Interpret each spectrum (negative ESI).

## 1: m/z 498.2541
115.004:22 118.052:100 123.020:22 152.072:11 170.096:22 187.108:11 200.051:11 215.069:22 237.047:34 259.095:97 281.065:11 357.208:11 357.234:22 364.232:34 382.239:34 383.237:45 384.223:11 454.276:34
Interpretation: Losses from the precursor: C2H8NO4P to 357.234. Low-mass fragments fit 115.004 C4H3O4-. No formula scored well. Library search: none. RT = 343 s

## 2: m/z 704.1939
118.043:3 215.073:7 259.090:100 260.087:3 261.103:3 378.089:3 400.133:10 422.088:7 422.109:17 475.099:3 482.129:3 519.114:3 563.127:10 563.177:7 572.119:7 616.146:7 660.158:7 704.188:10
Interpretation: Ranked ion formulas (unconfirmed): C31H34N3O16-, score 0.26. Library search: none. RT = 344 s

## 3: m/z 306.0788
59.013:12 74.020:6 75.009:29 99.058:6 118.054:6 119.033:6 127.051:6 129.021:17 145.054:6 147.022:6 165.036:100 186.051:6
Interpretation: Low-mass fragments fit 99.058 C4H7N2O-, 75.009 C2H3O3-, 59.013 C2H3O2-. No formula scored well. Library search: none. RT = 345 s

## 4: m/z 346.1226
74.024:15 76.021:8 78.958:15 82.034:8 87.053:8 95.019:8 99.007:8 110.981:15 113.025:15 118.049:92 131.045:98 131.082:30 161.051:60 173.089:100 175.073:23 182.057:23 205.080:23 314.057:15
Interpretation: Low-mass fragments fit 131.082 C5H11N2O2-, 113.025 C5H5O3-, 74.024 C2H4NO2-. No formula scored well. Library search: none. RT = 346 s

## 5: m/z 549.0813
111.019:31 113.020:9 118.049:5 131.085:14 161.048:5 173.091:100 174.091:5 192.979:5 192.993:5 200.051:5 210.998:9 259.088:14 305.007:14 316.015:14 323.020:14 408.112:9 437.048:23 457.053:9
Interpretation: Ion formula probably C18H22N4O14P-. A better scan would help confirm this. RT = 347 s

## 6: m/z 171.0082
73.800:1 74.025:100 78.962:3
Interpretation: The ion is C10H3O3-. Possibly formed in the source. Much of the strong signal is not assigned to this ion. The spectrum may be mixed. RT = 350 s

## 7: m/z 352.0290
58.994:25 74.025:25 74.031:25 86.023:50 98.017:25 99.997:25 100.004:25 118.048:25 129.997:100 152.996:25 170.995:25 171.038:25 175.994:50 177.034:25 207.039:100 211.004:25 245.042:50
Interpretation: Low-mass fragments fit 100.004 C3H2NO3-, 74.025 C2H4NO2-. No formula scored well. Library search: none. RT = 351 s

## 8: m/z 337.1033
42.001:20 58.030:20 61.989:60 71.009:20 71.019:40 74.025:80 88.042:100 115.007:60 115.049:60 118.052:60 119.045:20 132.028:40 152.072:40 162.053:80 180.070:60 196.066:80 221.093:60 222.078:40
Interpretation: Ion formula probably C15H17N2O7-. A better scan would help confirm this. Estimated probability 0.69. RT = 351 s.
Fragment ions: 58.030 = C2H4NO-; 74.025 = C2H4NO2-; 119.045 = C3H7N2O3-; 152.072 = C8H10NO2- (loss of C7H7NO5); 221.093 = C11H13N2O3- (loss of C4H4O4); 222.078 = C11H12NO4- (loss of C4H5NO3)

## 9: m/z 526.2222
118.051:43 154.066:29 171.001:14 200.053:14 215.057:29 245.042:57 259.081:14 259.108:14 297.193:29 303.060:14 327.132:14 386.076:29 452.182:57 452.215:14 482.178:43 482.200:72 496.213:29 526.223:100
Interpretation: Losses from the precursor: CH2O to 496.213. Low-mass fragments fit 118.051 C4H8NO3-. No formula scored well. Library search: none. RT = 351 s

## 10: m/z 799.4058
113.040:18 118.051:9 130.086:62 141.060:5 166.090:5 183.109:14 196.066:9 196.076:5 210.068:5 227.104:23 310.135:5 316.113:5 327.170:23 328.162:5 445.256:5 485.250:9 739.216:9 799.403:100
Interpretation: Low-mass fragments fit 118.051 C4H8NO3-, 113.040 C9H5-. No formula scored well. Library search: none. RT = 352 s

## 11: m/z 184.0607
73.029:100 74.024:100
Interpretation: Ion formula probably C6H11NNaO4-. Another ion of the same compound would help confirm this. Estimated probability 0.81. RT = 354 s.
Fragment ions: 73.029 = C3H5O2- (loss of C3H6NNaO2); 74.024 = C2H4NO2- (loss of C4H7NaO2)

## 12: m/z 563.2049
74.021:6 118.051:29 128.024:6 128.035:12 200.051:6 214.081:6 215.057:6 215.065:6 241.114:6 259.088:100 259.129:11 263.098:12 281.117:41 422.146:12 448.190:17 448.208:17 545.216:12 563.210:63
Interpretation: Low-mass fragments fit 128.035 C5H6NO3-, 118.051 C4H8NO3-. No formula scored well. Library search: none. RT = 354 s

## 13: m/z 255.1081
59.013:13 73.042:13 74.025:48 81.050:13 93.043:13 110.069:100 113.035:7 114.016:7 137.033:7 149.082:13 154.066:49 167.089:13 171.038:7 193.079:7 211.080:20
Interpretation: The ion is C10H15N4O4-. RT = 355 s

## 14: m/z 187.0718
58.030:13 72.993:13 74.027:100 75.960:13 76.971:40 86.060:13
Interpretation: Ion formula probably C7H11N2O4-. Much of the strong signal is not assigned to this ion. RT = 356 s

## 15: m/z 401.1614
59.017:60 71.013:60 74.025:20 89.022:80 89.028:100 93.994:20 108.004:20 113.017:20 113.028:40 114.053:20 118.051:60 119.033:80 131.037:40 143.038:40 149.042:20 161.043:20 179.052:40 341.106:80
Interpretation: Low-mass fragments fit 118.051 C4H8NO3-, 74.025 C2H4NO2-, 71.013 C3H3O2-. No formula scored well. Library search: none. The spectrum may be mixed. RT = 357 s

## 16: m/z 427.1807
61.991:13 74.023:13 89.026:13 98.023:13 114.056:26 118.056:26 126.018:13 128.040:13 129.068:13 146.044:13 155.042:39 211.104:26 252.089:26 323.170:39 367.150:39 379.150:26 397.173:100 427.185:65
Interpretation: Low-mass fragments fit 114.056 C5H8NO2-. Ranked ion formulas (unconfirmed): C22H27N4O3S-, score 0.21. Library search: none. RT = 357 s

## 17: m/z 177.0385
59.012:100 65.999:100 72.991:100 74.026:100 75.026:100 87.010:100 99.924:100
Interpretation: Ion formula probably C6H9O6-. A better scan would help confirm this. Much of the strong signal is not assigned to this ion. RT = 357 s

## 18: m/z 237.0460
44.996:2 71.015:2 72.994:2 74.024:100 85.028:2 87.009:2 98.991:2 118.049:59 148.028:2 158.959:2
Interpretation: Ranked ion formulas (unconfirmed): C9H9N4O2S-, score 0.10. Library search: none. RT = 358 s

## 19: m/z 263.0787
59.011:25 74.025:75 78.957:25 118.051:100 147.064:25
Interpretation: Low-mass fragments fit 118.051 C4H8NO3-, 74.025 C2H4NO2-. No formula scored well. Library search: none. The spectrum may be mixed. RT = 358 s

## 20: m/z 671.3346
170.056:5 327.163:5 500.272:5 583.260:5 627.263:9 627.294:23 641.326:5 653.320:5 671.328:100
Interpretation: Losses from the precursor: CH2O to 641.326. Low-mass fragments fit 170.056 C6H8N3O3-. No formula scored well. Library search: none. RT = 360 s

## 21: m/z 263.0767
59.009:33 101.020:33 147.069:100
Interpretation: Ion formula probably C10H15O8-. Possibly formed in the source. Much of the strong signal is not assigned to this ion. RT = 360 s

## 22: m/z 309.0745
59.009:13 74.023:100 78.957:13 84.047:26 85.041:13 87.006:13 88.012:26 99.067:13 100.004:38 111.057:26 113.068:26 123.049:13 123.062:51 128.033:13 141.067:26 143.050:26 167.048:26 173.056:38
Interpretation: Low-mass fragments fit 173.056 C6H9N2O4-, 111.057 C5H7N2O-, 100.004 C3H2NO3-, 85.041 C3H5N2O-. No formula scored well. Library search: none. RT = 360 s

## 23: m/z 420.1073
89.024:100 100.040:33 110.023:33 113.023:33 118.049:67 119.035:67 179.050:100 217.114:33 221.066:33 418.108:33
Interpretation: [M+Cl]- of C14H25NO11; a weak lead is Gal.beta.1-4GlcNAc, CC(=O)NC1C(O)OC(CO)C(OC2OC(CO)C(O)C(O)C2O)C1O or something close to it. What was isolated is the M+2 isotope of that ion. Estimated probability 0.55. RT = 361 s

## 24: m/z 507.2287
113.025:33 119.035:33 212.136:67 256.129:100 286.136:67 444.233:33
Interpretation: Ion formula probably C20H35N4O11-. Another ion of the same compound would help confirm this. Estimated probability 0.74. The spectrum may be mixed. RT = 362 s.
Fragment ions: 113.025 = C5H5O3-; 119.035 = C4H7O4-; 256.129 = C11H18N3O4-

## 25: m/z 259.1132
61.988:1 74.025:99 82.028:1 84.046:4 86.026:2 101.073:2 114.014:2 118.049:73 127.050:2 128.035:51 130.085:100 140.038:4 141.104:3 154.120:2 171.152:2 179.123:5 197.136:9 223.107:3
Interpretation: Low-mass fragments fit 128.035 C5H6NO3-, 74.025 C2H4NO2-. No formula scored well. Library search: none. RT = 363 s

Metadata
Organism or sample type: Homo sapiens
Mass spectrometer: ABI Sciex 6600 TripleTOF
Genotype: wild type
Strain: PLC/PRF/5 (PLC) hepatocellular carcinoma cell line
Material: Cultured cells
Run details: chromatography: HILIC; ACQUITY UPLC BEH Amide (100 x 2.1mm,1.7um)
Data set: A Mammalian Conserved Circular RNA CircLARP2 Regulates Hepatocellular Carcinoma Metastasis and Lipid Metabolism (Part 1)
